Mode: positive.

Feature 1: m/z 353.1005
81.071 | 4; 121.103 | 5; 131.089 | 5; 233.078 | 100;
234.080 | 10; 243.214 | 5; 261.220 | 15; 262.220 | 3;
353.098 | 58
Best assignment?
Ion C18H18NaO6+, likely [M+Na]+ of C18H18O6; structure open. A better scan would help confirm this. Estimated probability 0.91. Retention time: 5.4 min.
Structure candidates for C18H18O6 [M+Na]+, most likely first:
  4-(2-hydroxybenzoyl)oxybutyl 2-hydroxybenzoate, O=C(OCCCCOC(=O)c1ccccc1O)c1ccccc1O (in silico), p=0.14
  3-(2-hydroxybenzoyl)oxybutyl 2-hydroxybenzoate, CC(CCOC(=O)c1ccccc1O)OC(=O)c1ccccc1O, p=0.05
  other, p=0.81
Fragment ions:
  353.098 C18H18NaO6+ precursor
  233.078 C11H14NaO4+

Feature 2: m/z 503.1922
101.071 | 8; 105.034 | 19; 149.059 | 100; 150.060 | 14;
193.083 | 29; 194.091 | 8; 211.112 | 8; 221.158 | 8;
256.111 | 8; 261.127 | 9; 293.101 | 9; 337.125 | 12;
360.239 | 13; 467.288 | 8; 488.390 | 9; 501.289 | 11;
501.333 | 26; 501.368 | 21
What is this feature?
Best ion formula, uncertain: C26H31O10+. A better scan would help confirm this. Retention time: 5.4 min.

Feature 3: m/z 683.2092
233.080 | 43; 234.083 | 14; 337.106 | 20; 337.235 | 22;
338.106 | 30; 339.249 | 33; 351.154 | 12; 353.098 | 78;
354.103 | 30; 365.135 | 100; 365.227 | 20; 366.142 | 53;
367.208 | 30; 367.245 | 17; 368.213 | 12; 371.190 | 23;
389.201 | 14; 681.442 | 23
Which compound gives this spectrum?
Best ion formula, uncertain: C36H36NaO12+. Estimated probability 0.83. Retention time: 5.4 min.
Fragment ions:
  366.142 C29H18+•
  365.135 C20H22NaO5+
  233.080 C11H14NaO4+

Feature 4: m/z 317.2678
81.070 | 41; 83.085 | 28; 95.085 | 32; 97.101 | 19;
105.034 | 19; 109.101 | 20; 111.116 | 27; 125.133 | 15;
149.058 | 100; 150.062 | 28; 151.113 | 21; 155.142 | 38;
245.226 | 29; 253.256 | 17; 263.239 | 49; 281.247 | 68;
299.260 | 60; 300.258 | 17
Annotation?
The ion is C18H37O4+. Another ion of the same compound would help confirm this. Retention time: 5.5 min.

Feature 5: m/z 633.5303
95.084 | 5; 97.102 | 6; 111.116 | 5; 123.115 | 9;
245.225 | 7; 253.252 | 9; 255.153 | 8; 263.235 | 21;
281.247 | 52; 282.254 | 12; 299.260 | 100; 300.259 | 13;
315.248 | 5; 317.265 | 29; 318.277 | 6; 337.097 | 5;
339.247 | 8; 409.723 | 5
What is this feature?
The ion is C36H73O8+. A better scan would help confirm this. Estimated probability 0.97. Retention time: 5.5 min.
Fragment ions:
  299.260 C18H35O3+
  281.247 C18H33O2+
  253.252 C17H33O+
  245.225 C18H29+
  111.116 C8H15+
  97.102 C7H13+

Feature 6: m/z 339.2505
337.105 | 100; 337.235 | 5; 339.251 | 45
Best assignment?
Best ion formula, uncertain: C18H36NaO4+. Some main peaks are unassigned, so the spectrum may be mixed. Retention time: 5.5 min.

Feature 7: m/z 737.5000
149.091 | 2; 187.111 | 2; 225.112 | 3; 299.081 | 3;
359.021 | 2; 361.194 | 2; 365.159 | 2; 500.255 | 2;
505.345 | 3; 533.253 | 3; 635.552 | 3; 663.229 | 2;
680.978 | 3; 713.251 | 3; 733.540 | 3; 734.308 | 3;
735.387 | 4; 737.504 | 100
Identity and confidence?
The ion is C36H74NaO13+. Another ion of the same compound would help confirm this. Retention time: 5.5 min.

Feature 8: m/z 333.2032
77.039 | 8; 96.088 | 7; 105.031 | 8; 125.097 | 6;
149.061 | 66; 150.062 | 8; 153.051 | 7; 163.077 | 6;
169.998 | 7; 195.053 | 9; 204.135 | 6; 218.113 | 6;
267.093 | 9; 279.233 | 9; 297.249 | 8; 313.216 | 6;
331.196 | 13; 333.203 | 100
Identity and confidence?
The ion is C18H30NaO4+. Another ion of the same compound would help confirm this. Retention time: 5.5 min.

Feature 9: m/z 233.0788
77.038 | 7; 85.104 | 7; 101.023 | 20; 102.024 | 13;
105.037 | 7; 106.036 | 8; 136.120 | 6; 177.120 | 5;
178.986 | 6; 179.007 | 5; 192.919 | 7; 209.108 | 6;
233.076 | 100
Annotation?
Low-mass fragments fit 101.023 C4H5O3+, 77.038 C6H5+. Formula: undetermined. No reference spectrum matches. Retention time: 5.5 min.

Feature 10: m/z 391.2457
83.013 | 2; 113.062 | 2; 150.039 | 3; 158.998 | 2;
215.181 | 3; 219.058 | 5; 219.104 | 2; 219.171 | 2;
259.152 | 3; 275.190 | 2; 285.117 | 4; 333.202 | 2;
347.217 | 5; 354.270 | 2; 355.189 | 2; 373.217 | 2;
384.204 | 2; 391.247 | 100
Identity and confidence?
Best ion formula, uncertain: C21H36NaO5+. A better scan would help confirm this. Retention time: 5.5 min.

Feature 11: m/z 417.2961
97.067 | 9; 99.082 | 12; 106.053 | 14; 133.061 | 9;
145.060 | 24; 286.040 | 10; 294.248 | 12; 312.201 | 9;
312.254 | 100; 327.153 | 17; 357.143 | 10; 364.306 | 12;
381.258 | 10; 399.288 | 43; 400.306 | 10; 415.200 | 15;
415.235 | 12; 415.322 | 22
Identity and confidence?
Best ion formula, uncertain: C21H41N2O6+. Estimated probability 0.79. Retention time: 5.5 min.
Fragment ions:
  399.288 C21H39N2O5+ loss of H2O
  312.254 C18H34NO3+
  133.061 C4H9N2O3+
  106.053 C6H6N2+•

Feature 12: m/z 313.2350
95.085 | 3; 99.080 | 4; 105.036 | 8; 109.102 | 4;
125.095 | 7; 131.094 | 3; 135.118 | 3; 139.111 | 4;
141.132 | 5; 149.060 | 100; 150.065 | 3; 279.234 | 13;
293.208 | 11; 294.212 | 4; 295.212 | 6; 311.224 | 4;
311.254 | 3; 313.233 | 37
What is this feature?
The ion is C16H34NaO4+. Another ion of the same compound would help confirm this. Retention time: 5.6 min.

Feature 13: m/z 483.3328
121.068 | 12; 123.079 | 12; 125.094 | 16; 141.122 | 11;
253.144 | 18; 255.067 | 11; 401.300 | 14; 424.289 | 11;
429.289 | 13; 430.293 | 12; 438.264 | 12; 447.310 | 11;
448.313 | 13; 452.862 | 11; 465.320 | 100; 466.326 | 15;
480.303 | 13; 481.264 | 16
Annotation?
Best ion formula, uncertain: C27H47O7+. A better scan would help confirm this. Retention time: 5.6 min.

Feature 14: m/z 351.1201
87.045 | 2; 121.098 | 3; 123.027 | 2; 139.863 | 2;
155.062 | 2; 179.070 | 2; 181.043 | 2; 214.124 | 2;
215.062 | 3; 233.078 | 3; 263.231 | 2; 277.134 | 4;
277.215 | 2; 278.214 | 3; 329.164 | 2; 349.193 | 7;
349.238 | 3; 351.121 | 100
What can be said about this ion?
Best ion formula, uncertain: C19H20NaO5+. Another ion of the same compound would help confirm this. Retention time: 5.6 min.

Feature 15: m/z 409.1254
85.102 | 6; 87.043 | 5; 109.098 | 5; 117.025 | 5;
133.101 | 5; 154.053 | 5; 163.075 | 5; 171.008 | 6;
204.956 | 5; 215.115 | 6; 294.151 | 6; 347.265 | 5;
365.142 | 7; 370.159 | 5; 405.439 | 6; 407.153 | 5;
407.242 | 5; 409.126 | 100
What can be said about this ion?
Best ion formula, uncertain: C21H22NaO7+. Retention time: 5.6 min.

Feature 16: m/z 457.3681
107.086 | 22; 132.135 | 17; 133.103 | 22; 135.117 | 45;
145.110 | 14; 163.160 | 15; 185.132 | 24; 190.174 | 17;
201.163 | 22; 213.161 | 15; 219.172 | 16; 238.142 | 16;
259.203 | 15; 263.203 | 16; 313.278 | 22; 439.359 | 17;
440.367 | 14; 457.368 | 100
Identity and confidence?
The ion is C30H49O3+. Retention time: 5.6 min.

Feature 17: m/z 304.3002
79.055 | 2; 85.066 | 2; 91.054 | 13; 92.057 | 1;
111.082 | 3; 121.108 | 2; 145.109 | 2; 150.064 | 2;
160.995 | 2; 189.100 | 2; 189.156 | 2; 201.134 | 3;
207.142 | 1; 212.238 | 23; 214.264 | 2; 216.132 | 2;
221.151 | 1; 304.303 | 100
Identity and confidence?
Low-mass fragments fit 91.054 C7H7+, 79.055 C6H7+. Often a marker: 91.054 (benzyl or tropylium); isomers are possible. Ranked ion formulas (unconfirmed): C21H38N+ (30% of fragment height). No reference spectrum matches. Retention time: 5.7 min.

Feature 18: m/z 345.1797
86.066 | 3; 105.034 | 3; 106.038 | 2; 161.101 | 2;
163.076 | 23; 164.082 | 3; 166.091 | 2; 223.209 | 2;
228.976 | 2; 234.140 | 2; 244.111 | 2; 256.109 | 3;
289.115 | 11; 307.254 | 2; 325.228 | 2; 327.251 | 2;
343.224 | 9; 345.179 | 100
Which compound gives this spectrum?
Best ion formula, uncertain: C19H25N2O4+. A better scan would help confirm this. Retention time: 5.7 min.

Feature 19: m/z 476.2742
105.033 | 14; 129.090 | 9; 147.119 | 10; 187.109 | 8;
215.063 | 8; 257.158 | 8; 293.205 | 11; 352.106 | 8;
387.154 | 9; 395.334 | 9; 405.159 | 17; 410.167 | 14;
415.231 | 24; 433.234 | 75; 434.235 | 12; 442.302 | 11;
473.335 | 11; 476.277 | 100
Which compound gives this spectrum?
A weak lead: LPE 16:0, C21H44NO7P, [M+Na]+. Retention time: 5.7 min.

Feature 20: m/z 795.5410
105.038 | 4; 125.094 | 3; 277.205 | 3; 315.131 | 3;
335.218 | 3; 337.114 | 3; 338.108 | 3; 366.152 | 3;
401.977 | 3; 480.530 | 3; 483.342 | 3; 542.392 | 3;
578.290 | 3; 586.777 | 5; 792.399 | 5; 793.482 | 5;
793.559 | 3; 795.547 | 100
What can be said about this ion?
Best ion formula, uncertain: C39H80NaO14+. Another ion of the same compound would help confirm this. Retention time: 5.7 min.

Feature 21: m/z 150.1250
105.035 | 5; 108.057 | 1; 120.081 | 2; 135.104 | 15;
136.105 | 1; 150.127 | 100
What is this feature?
Best ion formula, uncertain: C10H16N+. Estimated probability 0.90. Retention time: 5.7 min.
Fragment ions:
  150.127 C10H16N+ precursor
  135.104 C9H13N+•
  120.081 C8H10N+ loss of C2H6

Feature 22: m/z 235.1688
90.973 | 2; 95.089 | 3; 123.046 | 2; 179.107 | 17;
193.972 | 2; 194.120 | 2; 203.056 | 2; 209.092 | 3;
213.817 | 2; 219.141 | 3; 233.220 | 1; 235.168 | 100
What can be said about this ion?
Ion C15H23O2+, likely [M+H]+ of C15H22O2; structure open. Retention time: 5.8 min.

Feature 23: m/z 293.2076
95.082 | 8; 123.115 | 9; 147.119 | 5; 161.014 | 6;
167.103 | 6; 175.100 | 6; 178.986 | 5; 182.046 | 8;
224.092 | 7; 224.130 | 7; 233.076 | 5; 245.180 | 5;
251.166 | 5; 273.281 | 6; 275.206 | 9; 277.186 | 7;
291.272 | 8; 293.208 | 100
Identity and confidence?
Best ion formula, uncertain: C16H30NaO3+. Another ion of the same compound would help confirm this. Retention time: 5.8 min.

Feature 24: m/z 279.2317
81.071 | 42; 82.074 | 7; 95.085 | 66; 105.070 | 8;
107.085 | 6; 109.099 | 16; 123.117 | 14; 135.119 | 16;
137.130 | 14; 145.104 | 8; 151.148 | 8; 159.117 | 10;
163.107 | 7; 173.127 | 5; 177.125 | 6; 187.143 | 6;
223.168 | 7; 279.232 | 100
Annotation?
The ion is C18H31O2+. Retention time: 5.8 min.

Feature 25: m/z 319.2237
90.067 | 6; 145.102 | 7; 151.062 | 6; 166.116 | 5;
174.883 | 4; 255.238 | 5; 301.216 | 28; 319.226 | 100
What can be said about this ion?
Ion C18H32NaO3+, likely [M+Na]+ of C18H32O3; structure open. A better scan would help confirm this. Estimated probability 0.71. Retention time: 5.8 min.
Fragment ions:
  319.226 C18H32NaO3+ precursor
  301.216 C18H30NaO2+ loss of H2O
  145.102 C11H13+

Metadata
Organism: Homo sapiens
Mass spectrometer: maXis
Material: feces
Dataset: Danone fermentation study
Tags: fecal, fermentation, fermented foods
